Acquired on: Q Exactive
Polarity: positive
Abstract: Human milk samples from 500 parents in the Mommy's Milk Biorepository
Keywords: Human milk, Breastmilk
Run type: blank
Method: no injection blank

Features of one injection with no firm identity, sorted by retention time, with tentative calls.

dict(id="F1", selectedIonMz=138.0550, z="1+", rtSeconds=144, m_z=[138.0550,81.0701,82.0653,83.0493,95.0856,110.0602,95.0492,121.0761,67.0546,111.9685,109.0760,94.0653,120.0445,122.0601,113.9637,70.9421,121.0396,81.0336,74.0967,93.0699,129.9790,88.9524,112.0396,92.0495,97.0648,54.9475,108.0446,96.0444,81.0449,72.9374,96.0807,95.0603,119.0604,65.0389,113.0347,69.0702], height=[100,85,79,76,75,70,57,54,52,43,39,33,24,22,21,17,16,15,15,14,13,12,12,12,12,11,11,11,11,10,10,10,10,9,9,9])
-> The ion is C7H8NO2+.

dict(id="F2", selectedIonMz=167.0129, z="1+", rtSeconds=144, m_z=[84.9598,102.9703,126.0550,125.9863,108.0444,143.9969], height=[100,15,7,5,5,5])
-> Reads as calcium adduct ion (CaC5H7N2O2+). Estimated probability 0.65.

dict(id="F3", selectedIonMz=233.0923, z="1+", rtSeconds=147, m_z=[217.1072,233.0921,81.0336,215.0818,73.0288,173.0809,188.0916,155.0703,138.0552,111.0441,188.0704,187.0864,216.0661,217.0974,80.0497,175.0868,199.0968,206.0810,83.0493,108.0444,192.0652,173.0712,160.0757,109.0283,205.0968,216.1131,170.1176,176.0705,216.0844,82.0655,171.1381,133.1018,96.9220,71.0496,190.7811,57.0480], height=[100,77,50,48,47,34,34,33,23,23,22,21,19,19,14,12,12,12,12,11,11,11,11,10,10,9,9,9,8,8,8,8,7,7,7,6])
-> The ion is C12H13N2O3+. Estimated probability 0.94.
Annotated peaks: m/z 71.0496 C4H7O+ (C8H6N2O2 lost) | m/z 73.0288 C3H5O2+ (C9H8N2O lost) | m/z 80.0497 C5H6N+ (C7H7NO3 lost) | m/z 81.0336 C5H5O+ (C7H8N2O2 lost) | m/z 82.0655 C5H8N+ (C7H5NO3 lost) | m/z 83.0493 C5H7O+ (C7H6N2O2 lost) | m/z 108.0444 C6H6NO+ (C6H7NO2 lost) | m/z 109.0283 C6H5O2+ (C6H8N2O lost) | m/z 111.0441 C6H7O2+ (C6H6N2O lost) | m/z 133.1018 C10H13+ (C2N2O3 lost) | m/z 138.0552 C7H8NO2+ (C5H5NO lost) | m/z 155.0703 C8H11O3+ (C4H2N2 lost) | m/z 160.0757 C10H10NO+ (C2H3NO2 lost) | m/z 173.0712 C10H9N2O+ (C2H4O2 lost) | m/z 175.0868 C10H11N2O+ (C2H2O2 lost) | m/z 176.0705 C10H10NO2+ (C2H3NO lost) | m/z 187.0864 C11H11N2O+ (CH2O2 lost) | m/z 188.0704 C11H10NO2+ (CH3NO lost) | m/z 192.0652 C10H10NO3+ (C2H3N lost) | m/z 205.0968 C11H13N2O2+ (CO lost) | m/z 206.0810 C11H12NO3+ (HCN lost) | m/z 215.0818 C12H11N2O2+ (H2O lost) | m/z 216.0661 C12H10NO3+ (NH3 lost) | m/z 233.0921 precursor

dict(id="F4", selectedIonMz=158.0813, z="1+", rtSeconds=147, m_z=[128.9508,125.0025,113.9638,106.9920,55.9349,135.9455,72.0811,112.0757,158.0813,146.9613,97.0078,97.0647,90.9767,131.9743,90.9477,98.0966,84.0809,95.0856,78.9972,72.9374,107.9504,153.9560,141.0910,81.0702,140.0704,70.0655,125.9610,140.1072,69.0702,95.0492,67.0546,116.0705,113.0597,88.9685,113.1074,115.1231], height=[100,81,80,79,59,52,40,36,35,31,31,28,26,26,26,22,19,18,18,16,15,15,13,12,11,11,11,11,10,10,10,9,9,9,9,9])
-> C7H12NO3+; most likely C7H11NO3 as [M+H]+. No structure assigned. Some main peaks are unassigned, so the spectrum may be mixed.

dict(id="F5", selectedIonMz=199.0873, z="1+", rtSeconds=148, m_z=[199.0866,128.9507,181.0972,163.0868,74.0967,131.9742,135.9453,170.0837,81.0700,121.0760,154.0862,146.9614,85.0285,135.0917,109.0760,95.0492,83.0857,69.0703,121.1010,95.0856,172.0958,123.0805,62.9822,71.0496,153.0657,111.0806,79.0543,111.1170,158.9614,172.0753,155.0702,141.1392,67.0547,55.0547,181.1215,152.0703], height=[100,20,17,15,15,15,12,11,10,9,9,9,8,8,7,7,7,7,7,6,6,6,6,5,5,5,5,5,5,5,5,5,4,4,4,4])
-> Tentative composition C12H11N2O+. This scan alone may not settle the call.

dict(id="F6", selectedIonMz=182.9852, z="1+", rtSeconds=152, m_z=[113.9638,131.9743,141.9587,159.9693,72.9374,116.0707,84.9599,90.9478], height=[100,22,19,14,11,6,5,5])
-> Likely inorganic or metal-containing ion. Estimated probability 0.80.

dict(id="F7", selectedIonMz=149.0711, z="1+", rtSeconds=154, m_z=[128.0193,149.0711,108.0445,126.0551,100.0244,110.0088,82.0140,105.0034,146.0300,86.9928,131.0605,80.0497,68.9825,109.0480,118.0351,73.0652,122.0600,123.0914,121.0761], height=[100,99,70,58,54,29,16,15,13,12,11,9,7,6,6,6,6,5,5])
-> Tentative composition C8H9N2O+. This scan alone may not settle the call. Some main peaks are unassigned, so the spectrum may be mixed.

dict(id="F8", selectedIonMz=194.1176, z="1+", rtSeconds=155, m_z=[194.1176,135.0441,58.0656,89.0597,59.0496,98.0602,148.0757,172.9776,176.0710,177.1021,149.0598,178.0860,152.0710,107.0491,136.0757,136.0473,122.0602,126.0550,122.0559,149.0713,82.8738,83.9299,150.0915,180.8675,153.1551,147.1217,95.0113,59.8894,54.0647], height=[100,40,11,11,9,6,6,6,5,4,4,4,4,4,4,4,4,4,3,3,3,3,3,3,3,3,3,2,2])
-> C11H16NO2+; most likely C11H15NO2 as [M+H]+. No structure assigned. Estimated probability 0.84.
Annotated peaks: m/z 58.0656 C3H8N+ (C8H8O2 lost) | m/z 59.0496 C3H7O+ (C8H9NO lost) | m/z 98.0602 C5H8NO+ (C6H8O lost) | m/z 107.0491 C7H7O+ (C4H9NO lost) | m/z 122.0602 C7H8NO+ (C4H8O lost) | m/z 126.0550 C6H8NO2+ (C5H8 lost) | m/z 135.0441 C8H7O2+ (C3H9N lost) | m/z 136.0757 C8H10NO+ (C3H6O lost) | m/z 148.0757 C9H10NO+ (C2H6O lost) | m/z 149.0598 C9H9O2+ (C2H7N lost) | m/z 150.0915 C9H12NO+ (C2H4O lost) | m/z 152.0710 C8H10NO2+ (C3H6 lost) | m/z 178.0860 C10H12NO2+ (CH4 lost) | m/z 194.1176 precursor

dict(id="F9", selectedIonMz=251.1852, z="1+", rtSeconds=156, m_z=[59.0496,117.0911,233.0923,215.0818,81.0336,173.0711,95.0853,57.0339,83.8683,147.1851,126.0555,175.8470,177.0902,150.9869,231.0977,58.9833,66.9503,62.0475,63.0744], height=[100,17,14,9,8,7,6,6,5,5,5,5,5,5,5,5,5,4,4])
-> Likely Tetrapropylene glycol, CC(O)COC(C)COC(C)COC(C)CO (C12H26O5, [M+H]+). Likely class: Organooxygen compounds. Estimated probability 0.70.
Annotated peaks: m/z 57.0339 C3H5O+ (C9H22O4 lost) | m/z 59.0496 C3H7O+ (C9H20O4 lost) | m/z 81.0336 C5H5O+ (C7H22O4 lost) | m/z 95.0853 C7H11+ (C5H16O5 lost) | m/z 117.0911 C6H13O2+ (C6H14O3 lost)
Ranked candidates for C12H26O5 [M+H]+: 0.70 Tetrapropylene glycol, CC(O)COC(C)COC(C)COC(C)CO | 0.03 CC(O)COC(C)COCC(C)OCC(C)O | 0.27 none of these

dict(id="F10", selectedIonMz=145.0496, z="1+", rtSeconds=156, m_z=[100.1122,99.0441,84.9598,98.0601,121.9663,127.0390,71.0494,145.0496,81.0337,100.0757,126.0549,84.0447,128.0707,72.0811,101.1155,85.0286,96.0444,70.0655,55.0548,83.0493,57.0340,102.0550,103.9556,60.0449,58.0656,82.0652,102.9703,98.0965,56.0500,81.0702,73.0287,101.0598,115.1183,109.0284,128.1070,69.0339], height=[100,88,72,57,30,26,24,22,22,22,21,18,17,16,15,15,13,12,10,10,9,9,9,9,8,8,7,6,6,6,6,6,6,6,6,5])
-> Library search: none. Formula: undetermined. Neutral losses: H2O to 127.0390, CH2O2 to 99.0441, CH2O2 + H2O to 81.0337, C2H2O3 to 71.0494. By mass alone: 127.0390 C6H7O3+, 101.0598 C5H9O2+, 99.0441 C5H7O2+, 96.0444 C5H6NO+, 85.0286 C4H5O2+, 84.0447 C4H6NO+, 83.0493 C5H7O+, 82.0652 C5H8N+, 81.0337 C5H5O+, 73.0287 C3H5O2+, 71.0494 C4H7O+, 69.0339 C4H5O+, 57.0340 C3H5O+, 55.0548 C4H7+.

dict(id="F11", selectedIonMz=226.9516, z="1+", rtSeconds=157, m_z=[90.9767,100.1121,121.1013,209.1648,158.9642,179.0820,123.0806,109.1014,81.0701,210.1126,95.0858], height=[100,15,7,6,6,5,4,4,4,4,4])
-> Reads as salt cluster ion (C3H3O6Na4+). Estimated probability 0.97.

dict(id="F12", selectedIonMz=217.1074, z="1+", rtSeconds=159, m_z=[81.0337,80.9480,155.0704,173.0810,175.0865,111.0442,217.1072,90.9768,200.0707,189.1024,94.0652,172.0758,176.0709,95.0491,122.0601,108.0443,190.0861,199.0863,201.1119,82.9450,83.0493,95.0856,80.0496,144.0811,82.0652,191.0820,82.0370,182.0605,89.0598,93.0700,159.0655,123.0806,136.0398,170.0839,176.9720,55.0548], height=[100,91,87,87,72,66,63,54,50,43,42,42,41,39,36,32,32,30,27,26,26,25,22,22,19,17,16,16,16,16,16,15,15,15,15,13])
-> Tentative composition C10H17O5+. This scan alone may not settle the call.

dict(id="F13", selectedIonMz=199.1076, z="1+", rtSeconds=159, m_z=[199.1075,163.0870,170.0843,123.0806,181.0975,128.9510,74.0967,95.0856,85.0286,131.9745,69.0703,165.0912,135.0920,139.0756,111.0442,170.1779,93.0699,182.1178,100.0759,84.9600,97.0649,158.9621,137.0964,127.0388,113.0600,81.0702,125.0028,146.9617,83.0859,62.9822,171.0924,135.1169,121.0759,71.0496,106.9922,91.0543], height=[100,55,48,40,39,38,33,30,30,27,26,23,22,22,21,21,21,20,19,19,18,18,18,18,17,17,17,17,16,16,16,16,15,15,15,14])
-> Tentative composition C9H15N2O3+. Estimated probability 0.83.
Annotated peaks: m/z 69.0703 C5H9+ (C4H6N2O3 lost) | m/z 71.0496 C4H7O+ (C5H8N2O2 lost) | m/z 74.0967 C4H12N+ (C5H3NO3 lost) | m/z 81.0702 C6H9+ (C3H6N2O3 lost) | m/z 83.0859 C6H11+ (C3H4N2O3 lost) | m/z 85.0286 C4H5O2+ (C5H10N2O lost) | m/z 91.0543 C7H7+ (C2H8N2O3 lost) | m/z 93.0699 C7H9+ (C2H6N2O3 lost) | m/z 95.0856 C7H11+ (C2H4N2O3 lost) | m/z 97.0649 C6H9O+ (C3H6N2O2 lost) | m/z 100.0759 C5H10NO+ (C4H5NO2 lost) | m/z 111.0442 C6H7O2+ (C3H8N2O lost) | m/z 113.0600 C6H9O2+ (C3H6N2O lost) | m/z 121.0759 C7H9N2+ (C2H6O3 lost) | m/z 123.0806 C8H11O+ (CH4N2O2 lost) | m/z 127.0388 C6H7O3+ (C3H8N2 lost) | m/z 135.0920 C8H11N2+ (CH2O2 + H2O lost) | m/z 139.0756 C8H11O2+ (CH4N2O lost) | m/z 163.0870 C9H11N2O+ (2 H2O lost) | m/z 181.0975 C9H13N2O2+ (H2O lost) | m/z 199.1075 precursor
Ranked candidates for C9H14N2O3 [M+H]+: 0.46 Metharbital, CCC1(CC)C(=O)NC(=O)N(C)C1=O | 0.54 none of these

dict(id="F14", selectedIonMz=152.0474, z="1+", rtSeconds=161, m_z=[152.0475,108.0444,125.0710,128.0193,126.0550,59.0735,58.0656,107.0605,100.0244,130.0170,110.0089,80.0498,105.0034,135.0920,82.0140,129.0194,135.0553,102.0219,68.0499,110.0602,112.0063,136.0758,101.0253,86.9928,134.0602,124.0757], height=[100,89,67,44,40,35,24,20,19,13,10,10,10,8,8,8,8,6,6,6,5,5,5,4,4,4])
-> The ion is C6H11KNO+. This ion alone may not settle the call. Some main peaks are unassigned, so the spectrum may be mixed.

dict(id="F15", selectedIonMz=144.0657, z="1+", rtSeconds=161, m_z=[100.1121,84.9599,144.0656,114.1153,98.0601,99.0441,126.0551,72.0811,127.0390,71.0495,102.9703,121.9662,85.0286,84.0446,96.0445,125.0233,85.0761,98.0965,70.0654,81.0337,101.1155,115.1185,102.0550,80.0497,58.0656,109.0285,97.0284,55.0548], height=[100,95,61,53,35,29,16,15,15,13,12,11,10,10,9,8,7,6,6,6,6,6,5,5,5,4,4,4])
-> The ion is C6H10NO3+. Some main peaks are unassigned, so the spectrum may be mixed.

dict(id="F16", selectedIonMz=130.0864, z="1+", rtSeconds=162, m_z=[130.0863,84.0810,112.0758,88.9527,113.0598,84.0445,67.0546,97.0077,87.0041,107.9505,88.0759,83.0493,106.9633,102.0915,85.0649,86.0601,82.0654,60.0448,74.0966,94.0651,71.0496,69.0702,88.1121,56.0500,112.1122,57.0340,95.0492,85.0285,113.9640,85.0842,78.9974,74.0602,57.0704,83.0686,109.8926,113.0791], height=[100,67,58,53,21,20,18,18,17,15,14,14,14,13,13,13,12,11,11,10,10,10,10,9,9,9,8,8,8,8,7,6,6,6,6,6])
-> C6H12NO2+; most likely C6H11NO2 as [M+H]+. No structure assigned. Estimated probability 0.81.
Annotated peaks: m/z 56.0500 C3H6N+ (C3H6O2 lost) | m/z 57.0340 C3H5O+ (C3H7NO lost) | m/z 57.0704 C4H9+ (C2H3NO2 lost) | m/z 60.0448 C2H6NO+ (C4H6O lost) | m/z 67.0546 C5H7+ (CH5NO2 lost) | m/z 69.0702 C5H9+ (CH3NO2 lost) | m/z 71.0496 C4H7O+ (C2H5NO lost) | m/z 74.0602 C3H8NO+ (C3H4O lost) | m/z 74.0966 C4H12N+ (C2O2 lost) | m/z 82.0654 C5H8N+ (CH4O2 lost) | m/z 83.0493 C5H7O+ (CH5NO lost) | m/z 84.0445 C4H6NO+ (C2H6O lost) | m/z 84.0810 C5H10N+ (CH2O2 lost) | m/z 85.0285 C4H5O2+ (C2H7N lost) | m/z 85.0649 C5H9O+ (CH3NO lost) | m/z 86.0601 C4H8NO+ (C2H4O lost) | m/z 88.0759 C4H10NO+ (C2H2O lost) | m/z 94.0651 C6H8N+ (2 H2O lost) | m/z 95.0492 C6H7O+ (H2O + NH3 lost) | m/z 102.0915 C5H12NO+ (CO lost) | m/z 112.0758 C6H10NO+ (H2O lost) | m/z 113.0598 C6H9O2+ (NH3 lost) | m/z 130.0863 precursor
